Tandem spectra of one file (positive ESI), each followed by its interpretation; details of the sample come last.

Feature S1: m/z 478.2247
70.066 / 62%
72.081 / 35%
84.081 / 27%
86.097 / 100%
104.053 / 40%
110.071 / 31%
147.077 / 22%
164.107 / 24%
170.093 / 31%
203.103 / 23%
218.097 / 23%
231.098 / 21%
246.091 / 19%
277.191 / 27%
By mass alone: 147.077 C5H11N2O3+, 86.097 C5H12N+, 84.081 C5H10N+, 72.081 C4H10N+, 70.066 C4H8N+. Possible markers: 86.097 (leucine or isoleucine immonium), 84.081 (lysine or pipecolate immonium), 70.066 (proline immonium). No formula scored well. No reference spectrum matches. RT 102 s.

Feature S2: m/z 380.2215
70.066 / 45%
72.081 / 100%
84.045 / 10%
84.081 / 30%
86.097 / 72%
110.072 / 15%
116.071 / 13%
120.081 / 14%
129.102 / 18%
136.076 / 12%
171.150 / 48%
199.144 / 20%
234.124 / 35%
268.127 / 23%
By mass alone: 136.076 C8H10NO+, 116.071 C5H10NO2+, 86.097 C5H12N+, 84.081 C5H10N+, 84.045 C4H6NO+, 72.081 C4H10N+, 70.066 C4H8N+. Possible markers: 86.097 (leucine or isoleucine immonium), 84.081 (lysine or pipecolate immonium), 70.066 (proline immonium). No formula scored well. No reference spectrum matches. RT 103 s.

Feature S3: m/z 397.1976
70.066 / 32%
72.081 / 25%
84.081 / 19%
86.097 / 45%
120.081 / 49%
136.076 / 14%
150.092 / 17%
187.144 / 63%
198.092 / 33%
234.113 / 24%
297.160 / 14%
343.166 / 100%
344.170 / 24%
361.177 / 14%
C19H29N2O7+; most likely C19H28N2O7 as [M+H]+. No structure assigned. A better scan would help confirm this. RT 104 s.
Peak formulas, by exact mass: 361.177 = C19H25N2O5+ (2 H2O lost); 343.166 = C19H23N2O4+ (3 H2O lost); 297.160 = C18H21N2O2+ (CH8O5 lost); 234.113 = C13H16NO3+ (C6H13NO4 lost); 198.092 = C13H12NO+ (C6H17NO6 lost); 187.144 = C9H19N2O2+; 150.092 = C9H12NO+; 136.076 = C8H10NO+; 86.097 = C5H12N+; 84.081 = C5H10N+; 72.081 = C4H10N+; 70.066 = C4H8N+

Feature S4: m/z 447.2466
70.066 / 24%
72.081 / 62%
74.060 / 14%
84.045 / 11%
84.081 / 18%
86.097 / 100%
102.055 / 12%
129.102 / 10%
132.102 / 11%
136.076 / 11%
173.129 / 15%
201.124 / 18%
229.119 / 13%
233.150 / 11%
C19H35N4O8+; most likely C19H34N4O8 as [M+H]+. No structure assigned. RT 104 s.
Peak formulas, by exact mass: 233.150 = C10H21N2O4+; 229.119 = C10H17N2O4+; 201.124 = C9H17N2O3+; 173.129 = C8H17N2O2+; 136.076 = C8H10NO+; 132.102 = C6H14NO2+; 102.055 = C4H8NO2+; 86.097 = C5H12N+; 84.081 = C5H10N+; 84.045 = C4H6NO+; 74.060 = C3H8NO+; 72.081 = C4H10N+; 70.066 = C4H8N+

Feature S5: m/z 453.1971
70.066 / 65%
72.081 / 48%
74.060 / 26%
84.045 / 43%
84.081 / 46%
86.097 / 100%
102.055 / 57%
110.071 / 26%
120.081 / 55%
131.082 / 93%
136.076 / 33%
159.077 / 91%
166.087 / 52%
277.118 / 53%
Tentative composition C18H30N4NaO8+. Another ion of the same compound would help confirm this. RT 105 s.
Peak formulas, by exact mass: 277.118 = C14H17N2O4+ (C4H13N2NaO4 lost); 166.087 = C9H12NO2+; 159.077 = C6H11N2O3+; 136.076 = C8H10NO+; 131.082 = C5H11N2O2+; 110.071 = C5H8N3+; 102.055 = C4H8NO2+; 86.097 = C5H12N+; 84.081 = C5H10N+; 84.045 = C4H6NO+; 74.060 = C3H8NO+; 72.081 = C4H10N+; 70.066 = C4H8N+

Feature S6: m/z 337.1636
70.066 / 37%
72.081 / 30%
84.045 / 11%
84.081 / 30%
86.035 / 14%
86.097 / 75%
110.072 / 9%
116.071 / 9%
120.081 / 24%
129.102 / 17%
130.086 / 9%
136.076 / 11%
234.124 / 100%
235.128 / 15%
Reads as metal adduct ion. RT 105 s.

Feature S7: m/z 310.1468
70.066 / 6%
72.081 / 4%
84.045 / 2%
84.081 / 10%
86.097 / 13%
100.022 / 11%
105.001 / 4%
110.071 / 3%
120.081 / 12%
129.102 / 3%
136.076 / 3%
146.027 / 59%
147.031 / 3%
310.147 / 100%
Ranked ion formulas (unconfirmed): C16H24NO3S+ (score 0.80, explains 86%). Top candidate: [M+H]+ of C16H23NO3S. Under C16H24NO3S+: assigned ions: 146.027 C5H8NO2S+, 136.076 C8H10NO+, 105.001 C3H5O2S+, 100.022 C4H6NS+, 86.097 C5H12N+, 84.081 C5H10N+, 72.081 C4H10N+, 70.066 C4H8N+. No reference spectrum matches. RT 105 s.

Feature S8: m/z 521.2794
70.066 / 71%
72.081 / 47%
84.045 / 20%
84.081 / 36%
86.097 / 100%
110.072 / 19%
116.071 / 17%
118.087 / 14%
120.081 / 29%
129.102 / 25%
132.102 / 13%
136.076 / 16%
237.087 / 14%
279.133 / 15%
By mass alone: 136.076 C8H10NO+, 118.087 C5H12NO2+, 116.071 C5H10NO2+, 86.097 C5H12N+, 84.081 C5H10N+, 84.045 C4H6NO+, 72.081 C4H10N+, 70.066 C4H8N+. Possible markers: 136.076 (tyrosine immonium), 86.097 (leucine or isoleucine immonium), 84.081 (lysine or pipecolate immonium). No formula scored well. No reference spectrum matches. RT 107 s.

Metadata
Organism: Mus musculus
Instrument: Q Exactive
Study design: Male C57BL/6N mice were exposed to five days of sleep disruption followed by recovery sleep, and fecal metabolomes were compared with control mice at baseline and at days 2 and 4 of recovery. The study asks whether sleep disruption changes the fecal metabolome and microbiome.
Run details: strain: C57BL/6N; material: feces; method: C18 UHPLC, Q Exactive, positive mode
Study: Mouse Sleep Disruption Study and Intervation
